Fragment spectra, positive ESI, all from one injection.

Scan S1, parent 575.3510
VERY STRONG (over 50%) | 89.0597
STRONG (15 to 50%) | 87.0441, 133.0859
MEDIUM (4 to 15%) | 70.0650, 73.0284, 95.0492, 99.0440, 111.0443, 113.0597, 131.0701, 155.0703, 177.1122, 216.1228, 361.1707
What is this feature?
By mass alone: 155.0703 C8H11O3+, 133.0859 C6H13O3+, 111.0443 C6H7O2+, 99.0440 C5H7O2+, 89.0597 C4H9O2+, 87.0441 C4H7O2+, 73.0284 C3H5O2+, 70.0650 C4H8N+. Retention 4.0 min. Collision energy 30.

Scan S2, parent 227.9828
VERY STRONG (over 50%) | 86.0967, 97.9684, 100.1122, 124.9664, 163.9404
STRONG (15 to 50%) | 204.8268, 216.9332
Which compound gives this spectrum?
Reads as inorganic or metal-containing ion. Confidence 0.65. Retention 0.3 min. Collision energy 30.

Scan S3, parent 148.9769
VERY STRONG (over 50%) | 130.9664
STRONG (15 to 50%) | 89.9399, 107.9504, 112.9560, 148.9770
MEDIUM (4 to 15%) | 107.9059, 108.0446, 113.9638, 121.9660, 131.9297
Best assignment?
Reads as inorganic or metal-containing ion. Confidence 0.80. Retention 0.4 min. Collision energy 30.

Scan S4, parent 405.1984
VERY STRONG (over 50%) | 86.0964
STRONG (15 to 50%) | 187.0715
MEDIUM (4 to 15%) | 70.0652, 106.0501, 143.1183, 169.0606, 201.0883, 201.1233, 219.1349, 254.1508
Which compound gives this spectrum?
By mass alone: 169.0606 C7H9N2O3+, 143.1183 C7H15N2O+, 106.0501 C3H8NO3+, 86.0964 C5H12N+, 70.0652 C4H8N+. Retention 2.5 min. Collision energy 30.

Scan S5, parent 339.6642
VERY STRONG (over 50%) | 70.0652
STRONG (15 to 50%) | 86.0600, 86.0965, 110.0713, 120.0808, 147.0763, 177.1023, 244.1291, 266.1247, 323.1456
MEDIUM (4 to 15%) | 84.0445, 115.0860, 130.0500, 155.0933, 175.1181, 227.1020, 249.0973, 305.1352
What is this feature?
By mass alone: 130.0500 C5H8NO3+, 120.0808 C8H10N+, 110.0713 C5H8N3+, 86.0965 C5H12N+, 86.0600 C4H8NO+, 84.0445 C4H6NO+, 70.0652 C4H8N+. The spectrum may be mixed. Retention 3.0 min. Collision energy 30.

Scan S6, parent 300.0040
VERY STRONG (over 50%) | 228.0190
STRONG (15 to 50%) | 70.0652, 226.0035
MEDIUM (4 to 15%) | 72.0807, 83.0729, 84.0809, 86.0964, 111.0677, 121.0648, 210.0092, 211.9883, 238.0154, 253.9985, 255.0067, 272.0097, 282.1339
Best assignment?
Precursor loses CH2O2 to 253.9985, C2H2O3 to 226.0035. By mass alone: 70.0652 C4H8N+. Retention 1.3 min. Collision energy 30.

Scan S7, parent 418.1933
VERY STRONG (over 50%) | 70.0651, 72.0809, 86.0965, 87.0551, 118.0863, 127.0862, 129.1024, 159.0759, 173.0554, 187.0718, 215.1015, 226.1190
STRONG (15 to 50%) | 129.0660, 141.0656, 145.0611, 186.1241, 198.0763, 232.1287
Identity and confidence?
By mass alone: 173.0554 C6H9N2O4+, 159.0759 C6H11N2O3+, 145.0611 C5H9N2O3+, 141.0656 C6H9N2O2+, 129.1024 C6H13N2O+, 129.0660 C5H9N2O2+, 127.0862 C6H11N2O+, 118.0863 C5H12NO2+, 87.0551 C3H7N2O+, 86.0965 C5H12N+, 72.0809 C4H10N+, 70.0651 C4H8N+. Retention 1.8 min. Collision energy 30.

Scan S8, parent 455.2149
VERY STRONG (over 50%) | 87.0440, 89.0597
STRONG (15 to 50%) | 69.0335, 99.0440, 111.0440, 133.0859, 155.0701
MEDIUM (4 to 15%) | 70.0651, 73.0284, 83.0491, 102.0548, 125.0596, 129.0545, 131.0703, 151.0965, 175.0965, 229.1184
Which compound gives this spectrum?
The ion is C20H31N4O8+. This scan alone may not settle the call. Confidence 0.95. The spectrum may be mixed. Retention 3.5 min. Collision energy 30.
Assigned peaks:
  m/z 69.0335 C4H5O+
  m/z 70.0651 C4H8N+
  m/z 73.0284 C3H5O2+
  m/z 83.0491 C5H7O+
  m/z 87.0440 C4H7O2+
  m/z 89.0597 C4H9O2+
  m/z 99.0440 C5H7O2+
  m/z 102.0548 C4H8NO2+
  m/z 111.0440 C6H7O2+
  m/z 125.0596 C7H9O2+
  m/z 129.0545 C6H9O3+
  m/z 131.0703 C6H11O3+
  m/z 133.0859 C6H13O3+
  m/z 151.0965 C6H15O4+
  m/z 155.0701 C8H11O3+
  m/z 175.0965 C8H15O4+
  m/z 229.1184 C10H17N2O4+

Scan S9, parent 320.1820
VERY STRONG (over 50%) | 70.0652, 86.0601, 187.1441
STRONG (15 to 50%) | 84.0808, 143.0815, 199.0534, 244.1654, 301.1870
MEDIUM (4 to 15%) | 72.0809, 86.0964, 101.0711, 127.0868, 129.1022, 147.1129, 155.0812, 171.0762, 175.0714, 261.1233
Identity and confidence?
Tentative formulas, best first: C13H26N3O6+ (score 0.31, explains 86%). By mass alone: 171.0762 C7H11N2O3+, 155.0812 C7H11N2O2+, 147.1129 C6H15N2O2+, 143.0815 C6H11N2O2+, 129.1022 C6H13N2O+, 127.0868 C6H11N2O+, 101.0711 C4H9N2O+, 86.0964 C5H12N+, 86.0601 C4H8NO+, 84.0808 C5H10N+, 72.0809 C4H10N+, 70.0652 C4H8N+. Retention 1.3 min. Collision energy 30.

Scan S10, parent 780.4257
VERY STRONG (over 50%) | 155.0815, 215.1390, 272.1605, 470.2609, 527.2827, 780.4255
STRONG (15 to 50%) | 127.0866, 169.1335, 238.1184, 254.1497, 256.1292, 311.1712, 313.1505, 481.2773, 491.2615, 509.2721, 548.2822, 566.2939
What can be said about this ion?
Likely formula C35H57N9O11 ([M+H]+, ion C35H58N9O11+). Confidence 0.76. Retention 3.4 min. Collision energy 30.
Assigned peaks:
  m/z 127.0866 C6H11N2O+
  m/z 155.0815 C7H11N2O2+
  m/z 169.1335 C9H17N2O+
  m/z 215.1390 C10H19N2O3+
  m/z 238.1184 C11H16N3O3+
  m/z 254.1497 C12H20N3O3+
  m/z 256.1292 C11H18N3O4+
  m/z 272.1605 C12H22N3O4+
  m/z 311.1712 C14H23N4O4+
  m/z 313.1505 C13H21N4O5+
  m/z 481.2773 C22H37N6O6+
  m/z 491.2615 C23H35N6O6+
  m/z 509.2721 C23H37N6O7+
  m/z 527.2827 C23H39N6O8+
  m/z 566.2939 C25H40N7O8+
  m/z 780.4255 precursor
Chance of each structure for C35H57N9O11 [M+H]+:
  CC(C)C(NC(=O)C1CCCN1C(=O)CNC(=O)C(NC(=O)C1CCCN1C(=O)CNC(=O)C(NC(=O)C1CCCN1C(=O)CN)C(C)C)C(C)O)C(=O)O (in silico) 0.21
  something else 0.79

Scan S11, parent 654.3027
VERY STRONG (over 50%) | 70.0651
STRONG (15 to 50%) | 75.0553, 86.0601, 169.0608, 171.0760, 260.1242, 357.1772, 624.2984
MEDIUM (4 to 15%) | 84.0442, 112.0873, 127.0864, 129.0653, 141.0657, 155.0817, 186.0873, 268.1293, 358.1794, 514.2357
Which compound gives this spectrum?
Tentative formulas, best first: C34H44N3O10+ (score 0.16, explains 91%). By mass alone: 171.0760 C7H11N2O3+, 169.0608 C7H9N2O3+, 155.0817 C7H11N2O2+, 141.0657 C6H9N2O2+, 127.0864 C6H11N2O+, 112.0873 C5H10N3+, 86.0601 C4H8NO+, 84.0442 C4H6NO+, 75.0553 C2H7N2O+, 70.0651 C4H8N+. The spectrum may be mixed. Retention 2.9 min. Collision energy 30.

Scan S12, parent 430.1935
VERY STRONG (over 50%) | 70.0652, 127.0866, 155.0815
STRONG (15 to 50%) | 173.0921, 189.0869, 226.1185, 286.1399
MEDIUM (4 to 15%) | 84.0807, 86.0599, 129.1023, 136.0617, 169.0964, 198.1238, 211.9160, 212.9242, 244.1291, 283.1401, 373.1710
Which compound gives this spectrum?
Tentative composition C17H28N5O8+. This spectrum alone may not be enough to confirm it. Confidence 0.81. Retention 0.7 min. Collision energy 30.
Assigned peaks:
  m/z 70.0652 C4H8N+
  m/z 84.0807 C5H10N+
  m/z 86.0599 C4H8NO+
  m/z 127.0866 C6H11N2O+
  m/z 129.1023 C6H13N2O+
  m/z 136.0617 C5H6N5+
  m/z 155.0815 C7H11N2O2+
  m/z 169.0964 C8H13N2O2+
  m/z 173.0921 C7H13N2O3+
  m/z 189.0869 C7H13N2O4+
  m/z 198.1238 C9H16N3O2+
  m/z 226.1185 C10H16N3O3+
  m/z 244.1291 C10H18N3O4+ (loss of C7H10N2O4)
  m/z 283.1401 C12H19N4O4+ (loss of C5H9NO4)
  m/z 286.1399 C12H20N3O5+ (loss of C5H8N2O3)
  m/z 373.1710 C15H25N4O7+ (loss of C2H3NO)

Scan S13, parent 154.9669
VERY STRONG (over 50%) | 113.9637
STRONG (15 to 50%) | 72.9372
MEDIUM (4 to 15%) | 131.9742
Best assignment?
Reads as inorganic or metal-containing ion. Confidence 0.80. The spectrum may be mixed. Retention 0.1 min. Collision energy 30.

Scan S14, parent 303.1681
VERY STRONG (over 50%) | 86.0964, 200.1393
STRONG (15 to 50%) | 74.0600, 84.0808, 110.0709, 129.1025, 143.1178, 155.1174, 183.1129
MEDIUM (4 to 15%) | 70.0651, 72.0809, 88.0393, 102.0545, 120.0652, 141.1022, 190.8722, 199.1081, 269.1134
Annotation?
By mass alone: 143.1178 C7H15N2O+, 141.1022 C7H13N2O+, 129.1025 C6H13N2O+, 120.0652 C4H10NO3+, 110.0709 C5H8N3+, 102.0545 C4H8NO2+, 88.0393 C3H6NO2+, 86.0964 C5H12N+, 84.0808 C5H10N+, 74.0600 C3H8NO+, 72.0809 C4H10N+, 70.0651 C4H8N+. Retention 1.9 min. Collision energy 30.

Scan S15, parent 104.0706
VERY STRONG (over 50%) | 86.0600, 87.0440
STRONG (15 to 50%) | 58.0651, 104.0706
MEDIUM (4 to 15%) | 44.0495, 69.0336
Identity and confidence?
The ion is C4H10NO2+. This scan alone may not settle the call. Confidence 0.98. Retention 1.5 min. Collision energy 30.
Assigned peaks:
  m/z 44.0495 C2H6N+ (loss of C2H4O2)
  m/z 58.0651 C3H8N+ (loss of CH2O2)
  m/z 69.0336 C4H5O+ (loss of H2O + NH3)
  m/z 86.0600 C4H8NO+ (loss of H2O)
  m/z 87.0440 C4H7O2+ (loss of NH3)
  m/z 104.0706 precursor

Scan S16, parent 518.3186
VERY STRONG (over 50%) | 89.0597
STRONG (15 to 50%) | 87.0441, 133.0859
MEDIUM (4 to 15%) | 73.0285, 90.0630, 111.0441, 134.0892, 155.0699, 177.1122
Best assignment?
Reads as multiply charged ion. Another ion of the same compound would help confirm this. Confidence 0.90. Retention 3.7 min. Collision energy 30.

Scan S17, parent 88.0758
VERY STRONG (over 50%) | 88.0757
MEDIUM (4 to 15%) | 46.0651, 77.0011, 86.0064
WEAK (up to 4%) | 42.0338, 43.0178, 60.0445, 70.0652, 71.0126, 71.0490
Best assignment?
Likely formula C4H9NO ([M+H]+, ion C4H10NO+). Retention 2.2 min. Collision energy 30.

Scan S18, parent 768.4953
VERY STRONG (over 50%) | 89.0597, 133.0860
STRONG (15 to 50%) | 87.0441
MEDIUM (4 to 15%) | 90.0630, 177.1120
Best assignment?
Likely formula C34H70O17 ([M+NH4]+, ion C34H74NO17+). Likely class: Organooxygen compounds. Confidence 0.90. Retention 3.8 min. Collision energy 30.
Assigned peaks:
  m/z 87.0441 C4H7O2+
  m/z 89.0597 C4H9O2+
  m/z 133.0860 C6H13O3+
  m/z 177.1120 C8H17O4+
Chance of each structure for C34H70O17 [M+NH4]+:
  CCC(CO)(COCCOCCOCCOCCOCCOCCOCCO)COCCOCCOCCOCCOCCOCCOCCO (in silico) 0.07
  CCC(COCCOCCOCCOCCO)(COCCOCCOCCOCCOCCO)COCCOCCOCCOCCOCCO (in silico) 0.04
  something else 0.89

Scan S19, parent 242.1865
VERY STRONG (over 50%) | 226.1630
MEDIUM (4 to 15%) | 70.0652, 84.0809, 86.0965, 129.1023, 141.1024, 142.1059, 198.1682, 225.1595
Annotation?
The ion is C12H24N3O2+. This scan alone may not settle the call. Some main peaks are unassigned, so the spectrum may be mixed. Retention 2.8 min. Collision energy 30.

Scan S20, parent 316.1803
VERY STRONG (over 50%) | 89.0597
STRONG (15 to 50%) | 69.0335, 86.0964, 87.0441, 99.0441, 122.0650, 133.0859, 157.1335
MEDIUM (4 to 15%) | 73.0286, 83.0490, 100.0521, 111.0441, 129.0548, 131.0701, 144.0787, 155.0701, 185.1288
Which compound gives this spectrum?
Reads as multiply charged ion. Another ion of the same compound would help confirm this. Confidence 0.90. Retention 3.6 min. Collision energy 30.

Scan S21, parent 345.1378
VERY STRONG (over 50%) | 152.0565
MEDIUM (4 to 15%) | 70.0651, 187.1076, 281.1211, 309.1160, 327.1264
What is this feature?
The ion is C15H22NO8+. What was isolated is the M+1 isotope of that ion. Retention 1.0 min. Collision energy 30.

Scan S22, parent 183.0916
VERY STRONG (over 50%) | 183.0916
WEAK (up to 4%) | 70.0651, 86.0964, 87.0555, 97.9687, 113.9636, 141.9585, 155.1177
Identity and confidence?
No confident match or formula. Retention 3.6 min. Collision energy 30.

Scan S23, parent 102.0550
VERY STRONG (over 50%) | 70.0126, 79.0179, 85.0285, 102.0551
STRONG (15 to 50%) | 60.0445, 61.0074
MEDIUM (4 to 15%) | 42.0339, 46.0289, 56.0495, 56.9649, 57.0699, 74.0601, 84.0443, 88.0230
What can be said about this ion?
Likely formula C4H7NO2 ([M+H]+, ion C4H8NO2+). The spectrum may be mixed. Retention 2.3 min. Collision energy 30.

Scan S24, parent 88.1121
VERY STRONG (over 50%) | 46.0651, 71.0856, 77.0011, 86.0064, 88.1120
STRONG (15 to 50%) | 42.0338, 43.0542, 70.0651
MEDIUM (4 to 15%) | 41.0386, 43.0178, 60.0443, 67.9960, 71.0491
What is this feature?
Likely formula C5H13N ([M+H]+, ion C5H14N+). The spectrum may be mixed. Retention 1.8 min. Collision energy 30.

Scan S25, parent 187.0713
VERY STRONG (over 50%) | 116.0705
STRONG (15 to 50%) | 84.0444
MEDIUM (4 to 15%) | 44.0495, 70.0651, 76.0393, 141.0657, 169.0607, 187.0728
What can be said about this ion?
Likely formula C7H10N2O4 ([M+H]+, ion C7H11N2O4+). Likely class: Carboxylic acids and derivatives. Confidence 0.72. The spectrum may be mixed. Retention 1.0 min. Collision energy 30.
Assigned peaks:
  m/z 44.0495 C2H6N+ (loss of C5H5NO4)
  m/z 70.0651 C4H8N+ (loss of C3H3NO4)
  m/z 76.0393 C2H6NO2+ (loss of C5H5NO2)
  m/z 84.0444 C4H6NO+ (loss of C3H5NO3)
  m/z 116.0705 C5H10NO2+ (loss of C2HNO2)
  m/z 141.0657 C6H9N2O2+ (loss of CH2O2)
  m/z 169.0607 C7H9N2O3+ (loss of H2O)
  m/z 187.0728 precursor

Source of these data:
Sample origin: Lacticaseibacillus casei
Instrument: Thermo Orbitrap Exploris 120
Medium: MRS
Dose: 1.5 mM
Genotype: wild type
Treatment: hydrogen peroxide oxidative stress
Time: 2 hours
Material: bacterial cells
Method: positive ion mode, reversed phase
Title: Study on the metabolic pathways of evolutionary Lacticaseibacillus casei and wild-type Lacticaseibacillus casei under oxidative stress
